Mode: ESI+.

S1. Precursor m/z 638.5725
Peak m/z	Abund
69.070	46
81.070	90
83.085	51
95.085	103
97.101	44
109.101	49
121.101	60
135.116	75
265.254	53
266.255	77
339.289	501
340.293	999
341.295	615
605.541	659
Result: Ion formula C39H76NO5+; adduct and structure open. Elutes at 30.4 min.

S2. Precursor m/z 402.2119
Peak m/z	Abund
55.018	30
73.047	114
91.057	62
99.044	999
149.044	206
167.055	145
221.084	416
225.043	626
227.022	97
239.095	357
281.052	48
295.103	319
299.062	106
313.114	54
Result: Likely siloxane background ion. Confidence 0.95. Elutes at 30.6 min.

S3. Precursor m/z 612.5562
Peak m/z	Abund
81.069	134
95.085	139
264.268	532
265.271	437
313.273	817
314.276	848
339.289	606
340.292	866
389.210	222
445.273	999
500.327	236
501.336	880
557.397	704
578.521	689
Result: Ion formula C37H74NO5+; adduct and structure open. Some main peaks are unassigned, so the spectrum may be mixed. Elutes at 30.5 min.

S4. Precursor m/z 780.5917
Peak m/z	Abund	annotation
86.096	116	C5H12N+
146.982	257
184.073	999	C5H15NO4P+
361.274	44	C23H37O3+
575.503	81	C37H67O4+
597.485	231
721.477	62
Result: Tentative composition C45H83NO7P+. Elutes at 30.5 min.

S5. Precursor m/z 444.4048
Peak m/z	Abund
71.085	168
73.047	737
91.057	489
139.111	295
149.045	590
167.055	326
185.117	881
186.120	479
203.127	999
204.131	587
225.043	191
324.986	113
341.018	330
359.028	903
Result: Likely formula C26H50O4 ([M+NH4]+, ion C26H54NO4+). Some main peaks are unassigned, so the spectrum may be mixed. Elutes at 30.5 min.

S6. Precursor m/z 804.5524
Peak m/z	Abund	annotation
86.096	222	C5H12N+
146.981	436	C2H5NaO4P+
184.073	824
185.076	64
313.273	75	C19H37O3+
489.240	38
495.267	47
599.501	117
621.484	999
745.475	237	C41H71NaO8P+ (C3H9N lost)
804.549	139	precursor
Result: Tentative composition C44H80NNaO8P+. Confidence 0.62. Elutes at 30.4 min.

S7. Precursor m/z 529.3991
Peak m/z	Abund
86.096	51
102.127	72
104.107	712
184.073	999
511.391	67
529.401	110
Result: Formula candidates: C32H53N2O4+ (score 0.67, explains 72%). Assuming C32H53N2O4+: fragments: 104.107 C5H14NO+, 102.127 C6H16N+, 86.096 C5H12N+. Elutes at 30.6 min.

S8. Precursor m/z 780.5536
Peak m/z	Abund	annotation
86.096	97	C5H12N+
146.981	178	C2H5NaO4P+
184.073	999
361.275	36
575.505	61
597.488	180	C39H65O4+ (C3H15NNaO4P lost)
721.482	61
780.557	38	precursor
Result: Tentative composition C42H80NNaO8P+. Class: Glycerophospholipids. Confidence 0.62. Elutes at 30.5 min.

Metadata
Sample origin: Homo sapiens
Instrument: Orbitrap Eclipse
Preparation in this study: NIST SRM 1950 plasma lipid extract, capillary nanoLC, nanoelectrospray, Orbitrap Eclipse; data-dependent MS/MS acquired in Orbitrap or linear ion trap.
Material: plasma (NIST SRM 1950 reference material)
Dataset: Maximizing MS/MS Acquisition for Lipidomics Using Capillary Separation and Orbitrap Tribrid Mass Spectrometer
